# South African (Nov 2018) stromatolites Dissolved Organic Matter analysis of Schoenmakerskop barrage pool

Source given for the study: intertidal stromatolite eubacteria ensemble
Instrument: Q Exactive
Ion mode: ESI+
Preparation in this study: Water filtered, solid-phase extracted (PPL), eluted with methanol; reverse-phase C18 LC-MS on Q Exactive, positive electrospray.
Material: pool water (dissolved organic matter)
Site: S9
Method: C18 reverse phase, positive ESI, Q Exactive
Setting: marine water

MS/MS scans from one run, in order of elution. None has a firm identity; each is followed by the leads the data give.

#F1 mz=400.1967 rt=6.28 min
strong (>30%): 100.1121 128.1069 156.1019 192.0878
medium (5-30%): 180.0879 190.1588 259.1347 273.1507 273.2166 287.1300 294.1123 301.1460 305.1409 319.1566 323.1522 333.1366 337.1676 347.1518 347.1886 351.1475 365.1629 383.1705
Fragments with one fitting formula: 156.1019 C8H14NO2+, 128.1069 C7H14NO+, 100.1121 C6H14N+.

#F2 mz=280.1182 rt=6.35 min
strong (>30%): 105.0335 [C7H5O+]
medium (5-30%): 98.0601 [C5H8NO+] 158.0811 [C7H12NO3+] 220.0967 [C12H14NO3+ (C2H4O2 lost)] 248.0914 [C13H14NO4+ (CH4O lost)]
weak (<5%): 95.0491 119.0856 123.0804 165.0910 245.1168 262.1468 263.1274 280.1209 [C14H18NO5+ (precursor)]
C14H18NO5+; most likely C14H17NO5 as [M+H]+. No structure assigned. Class: Carboxylic acids and derivatives. This scan alone may not settle the call. Estimated probability 0.85.
Possible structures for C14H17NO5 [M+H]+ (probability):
  0.44 dimethyl (2R)-2-[(2-phenylacetyl)amino]butanedioate, COC(=O)CC(NC(=O)Cc1ccccc1)C(=O)OC
  0.56 other

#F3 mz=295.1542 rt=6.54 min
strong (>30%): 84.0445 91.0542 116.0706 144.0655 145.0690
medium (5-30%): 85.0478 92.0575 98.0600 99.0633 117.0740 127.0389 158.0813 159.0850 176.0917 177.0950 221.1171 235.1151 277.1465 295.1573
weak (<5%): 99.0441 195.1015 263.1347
Tentative composition C16H23O5+. Some main peaks are unassigned, so the spectrum may be mixed.

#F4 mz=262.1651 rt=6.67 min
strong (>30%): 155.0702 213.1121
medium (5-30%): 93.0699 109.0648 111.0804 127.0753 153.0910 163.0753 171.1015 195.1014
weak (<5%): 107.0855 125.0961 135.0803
C12H24NO5+; most likely C12H20O5 as [M+NH4]+. No structure assigned. Some main peaks are unassigned, so the spectrum may be mixed.

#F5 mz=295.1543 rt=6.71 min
strong (>30%): 127.0389 [C6H7O3+] 263.1642 277.1435 [C16H21O4+ (H2O lost)] 295.1537 [C16H23O5+ (precursor)]
medium (5-30%): 107.0855 [C8H11+] 119.0854 [C9H11+] 123.0803 [C8H11O+] 133.1012 [C10H13+] 147.1168 [C11H15+] 149.0961 [C10H13O+] 161.0960 [C11H13O+] 175.0753 [C11H11O2+] 175.1116 [C12H15O+] 189.1275 [C13H17O+] 203.1058 [C13H15O2+ (C3H8O3 lost)] 217.1225 [C14H17O2+ (C2H6O3 lost)] 221.1171 [C13H17O3+ (C3H6O2 lost)] 231.1379 [C15H19O2+ (CH2O2 + H2O lost)] 235.1322 [C14H19O3+ (C2H4O2 lost)] 249.1484 [C15H21O3+ (CH2O2 lost)] 259.1329 [C16H19O3+ (2 H2O lost)] 263.1284 [C15H19O4+ (CH4O lost)]
Composition C16H23O5+; not identified further. Estimated probability 1.00.

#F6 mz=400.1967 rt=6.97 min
strong (>30%): 111.0263 223.0787 340.1212 365.1591 [C19H25O7+ (H2O + NH3 lost)]
medium (5-30%): 93.0699 [C7H9+] 107.0854 [C8H11+] 111.0438 [C6H7O2+] 119.0855 [C9H11+] 147.0805 [C10H11O+] 165.0911 [C10H13O2+] 240.1054 245.1173 259.1327 [C16H19O3+] 287.1280 [C17H19O4+] 305.1382 [C17H21O5+ (C2H9NO3 lost)] 308.0948 319.1537 [C18H23O5+ (CH7NO3 lost)] 333.1334 [C18H21O6+ (CH9NO2 lost)] 337.1646 [C18H25O6+ (CH5NO2 lost)] 351.1439 [C18H23O7+ (CH7NO lost)] 365.1968 383.1692 [C19H27O8+ (NH3 lost)]
Tentative composition C19H30NO8+. Estimated probability 0.59.

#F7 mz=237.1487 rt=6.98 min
strong (>30%): 237.1483 [C14H21O3+ (precursor)]
medium (5-30%): 107.0855 [C8H11+] 121.0647 [C8H9O+] 135.0803 [C9H11O+] 139.0752 [C8H11O2+ (C6H10O lost)] 149.0960 [C10H13O+ (C4H8O2 lost)] 153.0909 [C9H13O2+ (C5H8O lost)] 159.1168 [C12H15+ (C2H6O3 lost)] 163.0752 [C10H11O2+ (C4H10O lost)] 177.0909 [C11H13O2+ (C3H8O lost)] 177.1272 [C12H17O+ (C2H4O2 lost)] 181.0858 [C10H13O3+ (C4H8 lost)] 194.0963 219.1379 [C14H19O2+ (H2O lost)]
weak (<5%): 81.0700 [C6H9+] 93.0699 [C7H9+] 109.0647 [C7H9O+] 121.1011 [C9H13+] 131.0854 [C10H11+] 133.1010 [C10H13+] 137.0596 [C8H9O2+] 173.1324 [C13H17+ (CH2O2 + H2O lost)]
C14H21O3+; most likely C14H20O3 as [M+H]+. No structure assigned. Estimated probability 0.88.

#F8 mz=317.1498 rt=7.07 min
strong (>30%): 243.1148 257.1294 [C15H17N2O2+ (C2H4O2 lost)] 285.1234 [C16H17N2O3+ (CH4O lost)]
medium (5-30%): 81.0699 [C6H9+] 93.0699 [C7H9+] 105.0699 [C8H9+] 107.0856 [C8H11+] 119.0854 [C9H11+] 131.0854 [C10H11+] 133.1011 [C10H13+] 135.0804 [C9H11O+] 157.1010 [C12H13+] 169.1012 [C13H13+] 171.1169 [C13H15+] 183.1170 [C14H15+] 197.1326 [C15H17+] 229.1331 [C14H17N2O+ (C3H4O3 lost)] 257.1537 271.1696 299.1297 299.1644 299.2007
C17H21N2O4+; most likely C17H20N2O4 as [M+H]+. No structure assigned. Estimated probability 0.80.
